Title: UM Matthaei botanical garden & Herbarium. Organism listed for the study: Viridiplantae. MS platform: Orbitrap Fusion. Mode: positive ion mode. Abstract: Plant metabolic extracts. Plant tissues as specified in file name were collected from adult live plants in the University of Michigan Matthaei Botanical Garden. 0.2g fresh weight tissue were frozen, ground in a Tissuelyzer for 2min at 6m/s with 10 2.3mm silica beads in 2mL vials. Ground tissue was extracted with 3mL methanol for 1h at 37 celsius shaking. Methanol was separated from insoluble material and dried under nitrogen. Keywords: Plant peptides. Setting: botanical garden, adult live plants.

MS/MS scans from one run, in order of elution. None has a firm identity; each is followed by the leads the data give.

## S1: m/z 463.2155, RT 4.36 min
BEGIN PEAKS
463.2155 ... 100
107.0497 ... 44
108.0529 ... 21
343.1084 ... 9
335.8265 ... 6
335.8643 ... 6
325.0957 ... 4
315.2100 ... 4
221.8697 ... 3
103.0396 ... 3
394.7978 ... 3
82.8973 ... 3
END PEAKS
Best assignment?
By mass alone: 107.0497 C7H7O+, 103.0396 C4H7O3+. No confident formula. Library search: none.

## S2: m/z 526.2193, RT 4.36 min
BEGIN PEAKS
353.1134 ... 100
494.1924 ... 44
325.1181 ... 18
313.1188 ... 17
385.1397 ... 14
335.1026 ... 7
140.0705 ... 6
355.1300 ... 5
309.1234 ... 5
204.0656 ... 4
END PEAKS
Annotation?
Fragment formulas: 494.1924 C26H28N3O7+, 353.1134 C19H17N2O5+, 325.1181 C18H17N2O4+, 313.1188 C17H17N2O4+. Best ion formula, uncertain: C27H32N3O8+. Confidence 0.51.

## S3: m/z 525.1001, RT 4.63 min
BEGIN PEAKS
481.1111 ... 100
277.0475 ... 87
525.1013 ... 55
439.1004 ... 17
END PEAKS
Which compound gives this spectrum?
Neutral losses: CO2 to 481.1111, C3H2O3 to 439.1004. Fragment formulas: 481.1111 C23H22NaO10+, 439.1004 C21H20NaO9+, 277.0475 C15H10NaO4+. [M+Na]+ of C24H22O12; probably Malonyldaidzin, O=C(O)CC(=O)OCC1OC(Oc2ccc3c(=O)c(-c4ccc(O)cc4)coc3c2)C(O)C(O)C1O or a near isomer. Confidence 0.83.
Structure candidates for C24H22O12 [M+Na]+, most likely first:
Malonyldaidzin, O=C(O)CC(=O)OCC1OC(Oc2ccc3c(=O)c(-c4ccc(O)cc4)coc3c2)C(O)C(O)C1O 27%
O=C(O)CC(=O)OCC1OC(Oc2cc(O)c3c(=O)cc(-c4ccccc4)oc3c2)C(O)C(O)C1O 14%
O=C(O)CC(=O)OCC1OC(Oc2cc(O)c3c(=O)c(-c4ccccc4)coc3c2)C(O)C(O)C1O 5%
O=C(O)CC(=O)OCC1OC(Oc2cccc3c(=O)c(-c4ccc(O)cc4)coc23)C(O)C(O)C1O 4%
other 50%

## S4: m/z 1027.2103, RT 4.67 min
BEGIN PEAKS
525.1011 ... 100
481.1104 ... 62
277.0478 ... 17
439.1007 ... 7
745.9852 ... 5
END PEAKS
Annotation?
Fragments: 439.1007 C21H20NaO9+, 277.0478 C15H10NaO4+. Best ion formula, uncertain: C48H44NaO24+. Much of the strong signal is not assigned to this ion.

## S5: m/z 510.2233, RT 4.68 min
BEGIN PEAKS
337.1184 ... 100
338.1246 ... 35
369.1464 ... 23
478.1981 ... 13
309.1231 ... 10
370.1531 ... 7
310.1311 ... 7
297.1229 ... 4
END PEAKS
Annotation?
Neutral losses: CH4O to 478.1981. Formula candidates: C27H32N3O7+ (91% of fragment height). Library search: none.

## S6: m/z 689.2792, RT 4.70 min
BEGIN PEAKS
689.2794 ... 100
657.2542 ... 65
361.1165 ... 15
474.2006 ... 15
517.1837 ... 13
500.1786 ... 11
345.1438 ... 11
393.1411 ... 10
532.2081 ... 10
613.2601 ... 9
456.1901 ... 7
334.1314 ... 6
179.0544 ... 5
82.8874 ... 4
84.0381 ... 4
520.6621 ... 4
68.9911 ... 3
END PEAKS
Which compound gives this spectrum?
Neutral losses: CH4O to 657.2542. Assigned ions: 657.2542 C33H38N4NaO9+, 474.2006 C25H29N3NaO5+, 456.1901 C25H27N3NaO4+, 345.1438 C16H22N2NaO5+. Best ion formula, uncertain: C34H42N4NaO10+. Confidence 0.66.

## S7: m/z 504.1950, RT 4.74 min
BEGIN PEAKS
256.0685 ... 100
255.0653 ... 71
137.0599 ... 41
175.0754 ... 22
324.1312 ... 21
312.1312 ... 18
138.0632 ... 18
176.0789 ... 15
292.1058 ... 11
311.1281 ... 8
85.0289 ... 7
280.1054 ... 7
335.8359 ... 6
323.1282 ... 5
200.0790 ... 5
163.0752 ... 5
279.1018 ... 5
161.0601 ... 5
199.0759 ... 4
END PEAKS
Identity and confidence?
Neutral losses: C6H12O6 to 324.1312. The ion is C26H31O10+. The selected precursor is its M+1 isotope peak.

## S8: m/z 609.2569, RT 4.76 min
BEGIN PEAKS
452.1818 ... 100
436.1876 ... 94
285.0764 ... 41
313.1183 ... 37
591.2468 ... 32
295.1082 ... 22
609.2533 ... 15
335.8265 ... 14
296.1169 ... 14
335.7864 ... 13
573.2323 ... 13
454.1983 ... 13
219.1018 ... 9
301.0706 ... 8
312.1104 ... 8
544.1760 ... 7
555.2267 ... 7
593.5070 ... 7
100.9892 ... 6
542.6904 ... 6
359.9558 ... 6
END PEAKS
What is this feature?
Neutral losses: H2O to 591.2468. Formula candidates: C34H38N2NaO7+ (72% of fragment height); C31H37N4O9+ (72% of fragment height). The first would be C34H38N2O7 as [M+Na]+. Under C34H38N2NaO7+: fragment formulas: 591.2468 C34H36N2NaO6+, 295.1082 C17H15N2O3+, 285.0764 C16H13O5+, 219.1018 C13H15O3+. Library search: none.

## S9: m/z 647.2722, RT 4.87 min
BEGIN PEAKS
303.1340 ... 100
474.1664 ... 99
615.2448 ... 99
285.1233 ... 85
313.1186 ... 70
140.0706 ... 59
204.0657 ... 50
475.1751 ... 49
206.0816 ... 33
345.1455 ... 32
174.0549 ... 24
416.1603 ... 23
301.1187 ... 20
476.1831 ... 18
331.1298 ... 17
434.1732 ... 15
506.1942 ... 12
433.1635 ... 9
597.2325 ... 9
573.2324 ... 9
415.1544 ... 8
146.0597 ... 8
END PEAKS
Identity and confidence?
Best ion formula, uncertain: C34H39N4O9+. Another ion of the same compound would help confirm this. Confidence 0.90.

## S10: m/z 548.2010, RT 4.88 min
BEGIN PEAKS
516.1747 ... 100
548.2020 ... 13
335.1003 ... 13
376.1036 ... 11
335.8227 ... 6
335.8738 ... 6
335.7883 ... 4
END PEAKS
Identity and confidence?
Neutral losses: CH4O to 516.1747. Formula candidates: C27H31N3NaO8+ (66% of fragment height). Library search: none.

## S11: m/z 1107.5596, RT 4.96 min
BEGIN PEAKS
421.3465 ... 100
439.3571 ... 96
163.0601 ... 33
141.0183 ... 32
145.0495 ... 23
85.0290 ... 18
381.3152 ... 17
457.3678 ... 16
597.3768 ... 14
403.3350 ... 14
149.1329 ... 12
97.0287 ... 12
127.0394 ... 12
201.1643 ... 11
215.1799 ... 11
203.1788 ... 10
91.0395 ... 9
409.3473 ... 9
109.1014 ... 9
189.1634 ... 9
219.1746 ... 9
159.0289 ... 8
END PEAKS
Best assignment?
Main product ions: 439.3571 C30H47O2+, 421.3465 C30H45O+, 163.0601 C6H11O5+. Tentatively CC1(C)CC2C3=CCC4C5(C)CCC(OC6OC(C(=O)O)C(O)C(O)C6OC6OC(CO)C(O)C(O)C6O)C(C)(CO)C5CCC4(C)C3(C)CCC2(C)C(OC2OCC(O)C(O)C2OC2OC(CO)C(O)C(O)C2O)C1O or a related isomer (C53H86O24, [M+H]+). Confidence 0.52.
Structure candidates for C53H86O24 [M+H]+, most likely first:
Soyasaponin A2, CC1(C)CC2C3=CCC4C5(C)CCC(OC6OC(C(=O)O)C(O)C(O)C6OC6OC(CO)C(O)C(O)C6O)C(C)(CO)C5CCC4(C)C3(C)CCC2(C)C(OC2OCC(O)C(OC3OC(CO)C(O)C(O)C3O)C2O)C1O 24%
CC1(C)CC2C3=CCC4C5(C)CCC(OC6OC(C(=O)O)C(O)C(O)C6OC6OC(CO)C(O)C(O)C6OC6OC(CO)C(O)C(O)C6O)C(C)(CO)C5CCC4(C)C3(C)CCC2(C)C(OC2OCC(O)C(O)C2O)C1O 10%
CC1(C)CC2C3=CCC4C5(C)CCC(OC6OC(C(=O)O)C(O)C(O)C6OC6OC(CO)C(O)C(O)C6O)C(C)(CO)C5CCC4(C)C3(C)CCC2(C)C(OC2OCC(O)C(O)C2OC2OC(CO)C(O)C(O)C2O)C1O 9%
other 57%

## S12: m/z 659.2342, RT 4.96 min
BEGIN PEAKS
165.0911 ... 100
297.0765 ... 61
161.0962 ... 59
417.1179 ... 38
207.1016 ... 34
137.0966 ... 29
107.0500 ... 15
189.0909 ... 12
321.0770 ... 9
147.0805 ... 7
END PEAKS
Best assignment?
Main product ions: 297.0765 C17H13O5+, 165.0911 C10H13O2+. Best ion formula, uncertain: C33H39O14+. Confidence 0.51.

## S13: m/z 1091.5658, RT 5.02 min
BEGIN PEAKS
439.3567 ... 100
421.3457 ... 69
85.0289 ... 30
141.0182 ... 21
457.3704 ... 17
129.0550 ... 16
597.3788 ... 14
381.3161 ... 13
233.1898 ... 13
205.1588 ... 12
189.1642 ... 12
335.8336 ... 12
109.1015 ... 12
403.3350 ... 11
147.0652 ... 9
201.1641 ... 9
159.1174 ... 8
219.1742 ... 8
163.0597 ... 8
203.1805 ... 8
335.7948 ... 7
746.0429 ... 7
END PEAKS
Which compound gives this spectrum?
Peaks explained: 457.3704 C30H49O3+, 439.3567 C30H47O2+, 141.0182 C6H5O4+, 85.0289 C4H5O2+. Tentatively CC1OC(OC2C(OC3C(OC4CCC5(C)C(CCC6(C)C5CC=C5C7CC(C)(C)C(OC8OCC(O)C(O)C8O)C(O)C7(C)CCC56C)C4(C)CO)OC(C(=O)O)C(O)C3O)OC(CO)C(O)C2O)C(O)C(O)C1O or a related isomer (C53H86O23, [M+H]+). Confidence 0.52.
Structure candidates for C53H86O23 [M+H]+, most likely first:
Kudzusaponin SA3, CC1OC(OC2C(OC3C(OC4CCC5(C)C(CCC6(C)C5CC=C5C7CC(C)(C)C(O)C(OC8OCC(O)C(O)C8O)C7(C)CCC56C)C4(C)CO)OC(C(=O)O)C(O)C3O)OC(CO)C(O)C2O)C(O)C(O)C1O 15%
CC1OC(OC2C(OC3C(OC4CCC5(C)C(CCC6(C)C5CC=C5C7CC(C)(C)C(OC8OCC(O)C(O)C8O)C(O)C7(C)CCC56C)C4(C)CO)OC(C(=O)O)C(O)C3O)OC(CO)C(O)C2O)C(O)C(O)C1O 3%
other 82%

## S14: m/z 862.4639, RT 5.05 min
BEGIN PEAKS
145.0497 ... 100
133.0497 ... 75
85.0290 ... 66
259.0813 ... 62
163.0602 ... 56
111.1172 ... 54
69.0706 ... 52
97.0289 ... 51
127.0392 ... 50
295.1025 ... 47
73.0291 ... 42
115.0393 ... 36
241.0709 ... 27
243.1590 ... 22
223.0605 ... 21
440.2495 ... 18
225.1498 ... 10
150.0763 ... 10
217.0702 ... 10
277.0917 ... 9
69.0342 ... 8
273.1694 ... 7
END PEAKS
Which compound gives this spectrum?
Main product ions: 259.0813 C11H15O7+, 163.0602 C6H11O5+, 145.0497 C6H9O4+, 133.0497 C5H9O4+, 111.1172 C8H15+, 85.0290 C4H5O2+. Best ion formula, uncertain: C38H72NO20+. Confidence 0.54.

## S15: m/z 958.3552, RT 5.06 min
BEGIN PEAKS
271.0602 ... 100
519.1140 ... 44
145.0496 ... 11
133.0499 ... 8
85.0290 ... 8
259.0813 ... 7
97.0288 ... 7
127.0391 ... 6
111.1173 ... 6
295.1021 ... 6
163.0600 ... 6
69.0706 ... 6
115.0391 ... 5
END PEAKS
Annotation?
By mass alone: 111.1173 C8H15+, 97.0288 C5H5O2+, 85.0290 C4H5O2+, 69.0706 C5H9+. No confident formula. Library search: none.
